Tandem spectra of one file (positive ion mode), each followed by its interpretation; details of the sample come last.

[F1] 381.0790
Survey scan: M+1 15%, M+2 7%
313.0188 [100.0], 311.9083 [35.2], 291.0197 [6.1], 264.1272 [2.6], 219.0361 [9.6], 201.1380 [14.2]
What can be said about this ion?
Likely inorganic or metal-containing ion. A better scan would help confirm this. Confidence 0.78. RT = 397 s CE 35.

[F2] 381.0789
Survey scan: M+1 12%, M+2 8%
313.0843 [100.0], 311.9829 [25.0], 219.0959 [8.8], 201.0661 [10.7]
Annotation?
Likely inorganic or metal-containing ion. A better scan would help confirm this. Confidence 0.78. RT = 398 s CE 35.

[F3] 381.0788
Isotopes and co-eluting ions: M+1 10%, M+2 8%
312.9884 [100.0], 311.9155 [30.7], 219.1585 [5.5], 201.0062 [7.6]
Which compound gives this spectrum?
Likely inorganic or metal-containing ion. A better scan would help confirm this. Confidence 0.78. RT = 400 s CE 35.

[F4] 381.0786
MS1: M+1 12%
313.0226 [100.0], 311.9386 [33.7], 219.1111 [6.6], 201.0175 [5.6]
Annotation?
Likely inorganic or metal-containing ion. A better scan would help confirm this. Confidence 0.78. RT = 402 s CE 35.

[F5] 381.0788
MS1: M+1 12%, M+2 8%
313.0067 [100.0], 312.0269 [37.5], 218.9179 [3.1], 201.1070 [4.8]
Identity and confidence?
Likely inorganic or metal-containing ion. A better scan would help confirm this. Confidence 0.78. RT = 403 s CE 35.

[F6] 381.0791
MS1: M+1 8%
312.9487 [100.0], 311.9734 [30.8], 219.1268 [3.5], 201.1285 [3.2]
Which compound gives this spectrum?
Likely inorganic or metal-containing ion. Confidence 0.80. RT = 408 s CE 35.

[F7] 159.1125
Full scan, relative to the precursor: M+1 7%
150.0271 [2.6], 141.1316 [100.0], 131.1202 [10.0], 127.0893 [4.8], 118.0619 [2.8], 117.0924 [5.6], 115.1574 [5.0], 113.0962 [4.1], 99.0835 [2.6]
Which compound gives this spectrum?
Ion formula C7H15N2O2+; adduct and structure open. A better scan would help confirm this. Much of the strong signal is not assigned to this ion. RT = 422 s CE 35.

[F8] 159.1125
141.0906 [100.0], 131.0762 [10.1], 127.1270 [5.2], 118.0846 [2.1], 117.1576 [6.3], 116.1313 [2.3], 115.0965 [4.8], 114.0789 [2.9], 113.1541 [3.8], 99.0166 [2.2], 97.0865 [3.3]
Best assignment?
Ion formula C7H15N2O2+; adduct and structure open. A better scan would help confirm this. Much of the strong signal is not assigned to this ion. RT = 424 s CE 35.

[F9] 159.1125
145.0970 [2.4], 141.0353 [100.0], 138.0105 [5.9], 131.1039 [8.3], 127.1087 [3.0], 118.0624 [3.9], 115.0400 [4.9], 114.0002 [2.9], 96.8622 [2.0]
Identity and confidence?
Ion formula C7H15N2O2+; adduct and structure open. A better scan would help confirm this. Much of the strong signal is not assigned to this ion. RT = 425 s CE 35.

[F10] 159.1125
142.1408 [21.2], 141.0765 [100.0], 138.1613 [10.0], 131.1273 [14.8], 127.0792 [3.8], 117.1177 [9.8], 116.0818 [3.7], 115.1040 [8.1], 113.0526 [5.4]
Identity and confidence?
Ion formula C7H15N2O2+; adduct and structure open. A better scan would help confirm this. Much of the strong signal is not assigned to this ion. RT = 427 s CE 35.

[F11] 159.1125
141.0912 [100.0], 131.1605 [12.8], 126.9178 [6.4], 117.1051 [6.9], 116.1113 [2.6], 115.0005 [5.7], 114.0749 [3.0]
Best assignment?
Ion formula C7H15N2O2+; adduct and structure open. A better scan would help confirm this. Much of the strong signal is not assigned to this ion. RT = 429 s CE 35.

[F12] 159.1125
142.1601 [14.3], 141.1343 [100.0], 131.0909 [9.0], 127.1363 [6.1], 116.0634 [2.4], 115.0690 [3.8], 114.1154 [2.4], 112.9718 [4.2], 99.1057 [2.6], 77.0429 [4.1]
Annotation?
Ion formula C7H15N2O2+; adduct and structure open. A better scan would help confirm this. Much of the strong signal is not assigned to this ion. RT = 432 s CE 35.

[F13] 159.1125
142.0899 [18.2], 141.1007 [100.0] (C7H13N2O+ (H2O lost)), 131.1584 [17.1], 118.0349 [4.3], 117.0039 [13.2], 102.0882 [4.6]
Best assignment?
Ion formula probably C7H15N2O2+. Confidence 0.63. RT = 433 s CE 35.

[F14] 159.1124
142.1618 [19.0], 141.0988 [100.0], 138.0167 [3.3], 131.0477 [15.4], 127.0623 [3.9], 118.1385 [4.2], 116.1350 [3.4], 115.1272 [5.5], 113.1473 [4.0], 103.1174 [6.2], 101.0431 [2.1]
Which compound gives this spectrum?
Ion formula C7H15N2O2+; adduct and structure open. A better scan would help confirm this. The spectrum may be mixed. RT = 437 s CE 35.

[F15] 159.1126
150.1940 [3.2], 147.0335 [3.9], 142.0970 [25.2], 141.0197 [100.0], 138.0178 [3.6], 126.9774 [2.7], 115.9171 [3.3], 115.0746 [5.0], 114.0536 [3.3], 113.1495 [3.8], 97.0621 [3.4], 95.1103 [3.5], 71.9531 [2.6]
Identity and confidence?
Ion formula C7H15N2O2+; adduct and structure open. A better scan would help confirm this. Much of the strong signal is not assigned to this ion. RT = 439 s CE 35.

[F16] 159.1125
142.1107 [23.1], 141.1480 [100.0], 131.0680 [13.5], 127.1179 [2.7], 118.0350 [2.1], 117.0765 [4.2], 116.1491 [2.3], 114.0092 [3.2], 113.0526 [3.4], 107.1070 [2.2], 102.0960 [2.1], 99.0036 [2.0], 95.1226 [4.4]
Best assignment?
Ion formula C7H15N2O2+; adduct and structure open. A better scan would help confirm this. Much of the strong signal is not assigned to this ion. RT = 441 s CE 35.

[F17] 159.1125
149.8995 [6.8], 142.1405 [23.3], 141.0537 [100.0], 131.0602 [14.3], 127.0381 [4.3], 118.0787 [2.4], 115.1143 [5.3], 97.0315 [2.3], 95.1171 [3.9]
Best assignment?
Ion formula C7H15N2O2+; adduct and structure open. A better scan would help confirm this. Much of the strong signal is not assigned to this ion. RT = 444 s CE 35.

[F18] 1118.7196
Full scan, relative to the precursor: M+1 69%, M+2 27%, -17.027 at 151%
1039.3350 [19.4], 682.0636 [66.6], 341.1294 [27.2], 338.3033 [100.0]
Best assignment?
Tentatively Aureobasidin A, CCC(C)C1NC(=O)C2CCCN2C(=O)C(Cc2ccccc2)N(C)C(=O)C(Cc2ccccc2)NC(=O)C(C(C)C)N(C)C(=O)C(C(C)CC)OC(=O)C(C(C)(C)O)N(C)C(=O)C(CC(C)C)NC(=O)C(C(C)C)N(C)C1=O or a related isomer (C60H92N8O11, [M+NH4]+). Another ion of the same compound would help confirm this. Confidence 0.50. RT = 491 s CE 35.

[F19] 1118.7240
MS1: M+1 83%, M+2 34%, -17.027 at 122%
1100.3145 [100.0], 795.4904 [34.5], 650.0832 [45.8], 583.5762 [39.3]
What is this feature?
Ion formula probably C60H96N9O11+. Another ion of the same compound would help confirm this. Much of the strong signal is not assigned to this ion. RT = 515 s CE 35.

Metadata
Organism listed for the study: Brassica oleracea var. capitata
Instrument: LTQ-FT (Thermo Fisher Scientific)
Sample metadata: organism: Brassica oleracea var. capitata; cultivar: Teruyoshi; tissue: leaf
Dataset: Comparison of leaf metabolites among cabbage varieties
